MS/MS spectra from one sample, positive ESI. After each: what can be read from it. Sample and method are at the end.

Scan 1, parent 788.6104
99.0768:78
101.0970:79 <C6H13O+>
105.0699:73 <C8H9+>
115.1107:594
116.1147:89
117.0907:350 <C6H13O2+>
157.1247:143
173.1539:999 <C10H21O2+>
174.1568:183
175.1312:104
231.1934:274
367.2766:75
691.5049:76
788.6094:159 <C40H86NO13+ (precursor)>
Assignment: Tentative composition C40H86NO13+. Likely class: Organooxygen compounds. (p = 0.54). Retention 7.2 min.
Ranked candidates for C40H82O13 [M+NH4]+: CCCCOCC(C)OCC(C)OCC(C)OCC(C)OCC(C)OCC(C)OCC(C)OCC(C)OCC(C)OCC(C)OCC(C)OCC(C)O 0.10; something else 0.90

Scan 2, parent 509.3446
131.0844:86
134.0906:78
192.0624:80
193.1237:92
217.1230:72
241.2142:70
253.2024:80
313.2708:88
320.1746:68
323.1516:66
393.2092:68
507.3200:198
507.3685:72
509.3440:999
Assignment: Tentative composition C29H49O7+. A better scan would help confirm this. Retention 7.6 min.

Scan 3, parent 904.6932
115.1117:365 <C7H15O+>
117.0905:180 <C6H13O2+>
157.1237:50
173.1536:999 <C10H21O2+>
174.1560:115
175.1322:93 <C9H19O3+>
231.1952:313 <C13H27O3+>
232.1993:41
233.1750:72 <C12H25O4+>
289.2371:72 <C16H33O4+>
291.2174:45 <C15H31O5+>
904.6918:497 <C46H98NO15+ (precursor)>
Assignment: Tentative composition C46H98NO15+. (p = 0.66). Retention 7.6 min.
Ranked candidates for C46H94O15 [M+NH4]+: CCCCOCC(C)OCC(C)OCC(C)OCC(C)OCC(C)OCC(C)OCC(C)OCC(C)OCC(C)OCC(C)OCC(C)OCC(C)OCC(C)OCC(C)O 0.43; CCCCOC(C)COC(C)COC(C)COC(C)COC(C)COC(C)COC(C)COC(C)COC(C)COC(C)COC(C)COC(C)COC(C)COC(C)CO 0.09; something else 0.48

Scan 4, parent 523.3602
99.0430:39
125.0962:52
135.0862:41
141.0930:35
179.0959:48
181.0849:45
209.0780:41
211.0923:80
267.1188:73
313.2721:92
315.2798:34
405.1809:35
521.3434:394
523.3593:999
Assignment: Tentative composition C28H52NaO7+. A better scan would help confirm this. Retention 7.7 min.

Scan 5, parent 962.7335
115.1114:364 <C7H15O+>
117.0902:224 <C6H13O2+>
157.1224:47 <C9H17O2+>
173.1536:999 <C10H21O2+>
174.1573:121
175.1315:117
231.1948:353 <C13H27O3+>
232.1983:74
233.1735:139 <C12H25O4+>
289.2362:129 <C16H33O4+>
291.2158:54 <C15H31O5+>
347.2768:48
945.7078:49 <C49H101O16+ loss of NH3>
962.7335:648 <C49H104NO16+ (precursor)>
Assignment: Tentative composition C49H104NO16+. (p = 0.50). Retention 7.8 min.
Ranked candidates for C49H100O16 [M+NH4]+: CCCCOCC(C)OCC(C)OCC(C)OCC(C)OCC(C)OCC(C)OCC(C)OCC(C)OCC(C)OCC(C)OCC(C)OCC(C)OCC(C)OCC(C)OCC(C)O (in silico) 0.13; something else 0.87

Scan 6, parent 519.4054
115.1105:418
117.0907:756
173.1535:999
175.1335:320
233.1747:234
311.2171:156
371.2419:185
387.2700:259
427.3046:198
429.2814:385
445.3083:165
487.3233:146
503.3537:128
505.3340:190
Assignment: Tentative composition C32H55O5+. A better scan would help confirm this. Retention 8.0 min.

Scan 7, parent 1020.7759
115.1114:344 <C7H15O+>
117.0907:212 <C6H13O2+>
173.1537:999 <C10H21O2+>
174.1573:113
175.1322:107 <C9H19O3+>
231.1954:360 <C13H27O3+>
232.1975:60
233.1748:96 <C12H25O4+>
289.2371:113 <C16H33O4+>
347.2789:63 <C19H39O5+>
1020.7758:638 <C52H110NO17+ (precursor)>
Assignment: Tentative composition C52H110NO17+. (p = 0.64). Retention 8.0 min.
Ranked candidates for C52H106O17 [M+NH4]+: CCCCOCC(C)OCC(C)OCC(C)OCC(C)OCC(C)OCC(C)OCC(C)OCC(C)OCC(C)OCC(C)OCC(C)OCC(C)OCC(C)OCC(C)OCC(C)OCC(C)O 0.48; something else 0.52

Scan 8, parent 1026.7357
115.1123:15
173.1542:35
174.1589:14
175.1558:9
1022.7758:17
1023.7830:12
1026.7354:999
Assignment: Low-mass fragments fit 173.1542 C10H21O2+, 115.1123 C7H15O+. No formula scored well. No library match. Retention 8.0 min.

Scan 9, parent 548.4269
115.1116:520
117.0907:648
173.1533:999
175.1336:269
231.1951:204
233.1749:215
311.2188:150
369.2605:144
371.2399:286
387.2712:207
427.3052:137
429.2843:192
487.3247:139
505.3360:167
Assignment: No formula scored well. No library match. Retention 8.2 min.

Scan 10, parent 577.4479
115.1116:514 <C7H15O+>
117.0908:557 <C6H13O2+>
173.1534:999 <C10H21O2+>
175.1324:323 <C9H19O3+>
231.1954:299 <C13H27O3+>
233.1754:198 <C12H25O4+>
311.2194:118
369.2619:190 <C21H37O5+>
371.2405:146 <C20H35O6+>
387.2710:93
427.3029:102 <C24H43O6+>
429.2817:212
445.3150:136
487.3204:112
Assignment: Tentative composition C35H61O6+. A better scan would help confirm this. (p = 0.83). Retention 8.3 min.

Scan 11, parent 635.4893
115.1114:431 <C7H15O+>
117.0911:419 <C6H13O2+>
173.1534:999 <C10H21O2+>
174.1561:101
175.1327:127 <C9H19O3+>
231.1954:321 <C13H27O3+>
233.1747:250 <C12H25O4+>
289.2366:96 <C16H33O4+>
311.2199:125 <C18H31O4+>
369.2604:82
427.3068:85 <C24H43O6+>
429.2796:174
487.3237:102
621.4203:82
Assignment: Tentative composition C38H67O7+. A better scan would help confirm this. (p = 0.80). Retention 8.6 min.

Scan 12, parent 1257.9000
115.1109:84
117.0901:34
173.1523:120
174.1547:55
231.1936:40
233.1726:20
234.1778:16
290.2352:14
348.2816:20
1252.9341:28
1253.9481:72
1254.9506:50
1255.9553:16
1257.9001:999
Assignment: No formula scored well. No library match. Retention 8.7 min.

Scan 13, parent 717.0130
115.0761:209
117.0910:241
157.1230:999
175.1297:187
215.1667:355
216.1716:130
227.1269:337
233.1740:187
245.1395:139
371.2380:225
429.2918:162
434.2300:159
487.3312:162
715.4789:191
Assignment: Low-mass fragments fit 157.1230 C9H17O2+, 115.0761 C6H11O2+. No formula scored well. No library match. Retention 8.7 min.

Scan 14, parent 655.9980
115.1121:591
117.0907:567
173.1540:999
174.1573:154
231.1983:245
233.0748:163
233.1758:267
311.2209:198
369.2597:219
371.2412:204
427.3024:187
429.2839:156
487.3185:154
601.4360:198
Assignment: Low-mass fragments fit 115.1121 C7H15O+. No formula scored well. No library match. Retention 8.8 min.

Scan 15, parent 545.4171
109.0654:88 <C7H9O+>
185.8903:95
191.0177:83
193.1149:83
200.2423:98
237.1425:90
256.2662:85
261.1456:999 <C14H22NaO3+>
262.1516:210
277.1018:83
289.1817:122 <C18H25O3+>
290.1880:103 <C18H26O3+•>
291.1924:134 <C16H28NaO3+>
545.4164:257 <C32H58NaO5+ (precursor)>
Assignment: Tentative composition C32H58NaO5+. A better scan would help confirm this. (p = 0.78). Retention 8.8 min.

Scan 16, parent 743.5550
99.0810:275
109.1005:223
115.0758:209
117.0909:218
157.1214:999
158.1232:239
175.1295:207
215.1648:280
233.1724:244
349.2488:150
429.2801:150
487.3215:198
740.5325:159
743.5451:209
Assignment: Low-mass fragments fit 115.0758 C6H11O2+, 109.1005 C8H13+, 99.0810 C6H11O+. No formula scored well. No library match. Retention 8.9 min.

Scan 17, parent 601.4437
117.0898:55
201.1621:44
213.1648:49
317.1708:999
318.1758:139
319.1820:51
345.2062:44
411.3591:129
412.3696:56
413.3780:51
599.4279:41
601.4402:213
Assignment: Tentative composition C37H61O6+. A better scan would help confirm this. Some main peaks are unassigned, so the spectrum may be mixed. Retention 9.0 min.

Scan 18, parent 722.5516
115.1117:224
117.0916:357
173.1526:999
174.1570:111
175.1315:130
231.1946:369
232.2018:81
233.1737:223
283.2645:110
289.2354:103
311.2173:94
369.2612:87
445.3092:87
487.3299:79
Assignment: Low-mass fragments fit 117.0916 C6H13O2+. Candidate ion formulas, none certain: C37H76N3O10+ 0.11. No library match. Retention 9.1 min.

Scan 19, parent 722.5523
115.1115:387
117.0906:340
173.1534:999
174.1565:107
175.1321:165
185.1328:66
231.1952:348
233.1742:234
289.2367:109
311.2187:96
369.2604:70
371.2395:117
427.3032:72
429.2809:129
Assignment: Candidate ion formulas, none certain: C37H76N3O10+ 0.15. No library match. Retention 9.1 min.

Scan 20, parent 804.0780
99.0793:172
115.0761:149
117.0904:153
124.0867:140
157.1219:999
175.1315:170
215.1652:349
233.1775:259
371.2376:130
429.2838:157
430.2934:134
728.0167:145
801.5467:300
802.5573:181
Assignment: Low-mass fragments fit 124.0867 C6H10N3+, 115.0761 C6H11O2+. No formula scored well. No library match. Retention 9.2 min.

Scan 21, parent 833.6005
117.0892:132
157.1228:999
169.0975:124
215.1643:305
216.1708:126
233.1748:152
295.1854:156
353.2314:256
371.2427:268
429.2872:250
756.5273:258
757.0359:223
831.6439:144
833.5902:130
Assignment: Low-mass fragments fit 157.1228 C9H17O2+. No formula scored well. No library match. Retention 9.3 min.

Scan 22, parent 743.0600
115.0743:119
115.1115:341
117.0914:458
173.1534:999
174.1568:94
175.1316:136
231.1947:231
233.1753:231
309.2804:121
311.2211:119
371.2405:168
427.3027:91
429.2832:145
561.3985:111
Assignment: Low-mass fragments fit 117.0914 C6H13O2+. No formula scored well. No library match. Retention 9.3 min.

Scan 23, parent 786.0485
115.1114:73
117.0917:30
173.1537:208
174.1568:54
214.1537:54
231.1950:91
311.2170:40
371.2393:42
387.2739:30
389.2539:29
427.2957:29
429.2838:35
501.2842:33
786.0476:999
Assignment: Low-mass fragments fit 117.0917 C6H13O2+. No formula scored well. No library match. Retention 9.4 min.

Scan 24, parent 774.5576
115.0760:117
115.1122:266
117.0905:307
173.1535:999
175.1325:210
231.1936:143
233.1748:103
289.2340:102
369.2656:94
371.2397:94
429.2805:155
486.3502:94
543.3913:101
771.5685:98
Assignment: Low-mass fragments fit 115.1122 C7H15O+, 115.0760 C6H11O2+. No formula scored well. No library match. Retention 9.5 min.

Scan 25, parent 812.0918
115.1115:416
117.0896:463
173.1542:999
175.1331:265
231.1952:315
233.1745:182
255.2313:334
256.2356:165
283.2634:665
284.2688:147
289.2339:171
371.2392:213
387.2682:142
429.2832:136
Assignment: Low-mass fragments fit 173.1542 C10H21O2+. No formula scored well. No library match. Retention 9.6 min.

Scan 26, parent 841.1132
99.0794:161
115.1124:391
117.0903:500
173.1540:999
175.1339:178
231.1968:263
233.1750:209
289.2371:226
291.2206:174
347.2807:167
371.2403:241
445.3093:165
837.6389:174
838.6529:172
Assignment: Low-mass fragments fit 115.1124 C7H15O+. No formula scored well. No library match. Retention 9.8 min.

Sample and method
Sample origin: Homo sapiens
Acquired on: maXis
Sample: extract: methanol 100%; treatment: immunosuppressant therapy after organ transplant; material: hand skin swab; time: lab visit; clinical group: transplant recipients, chronic illness; method: reverse phase C18, ESI positive, maXis Impact HD; side: Right
Project: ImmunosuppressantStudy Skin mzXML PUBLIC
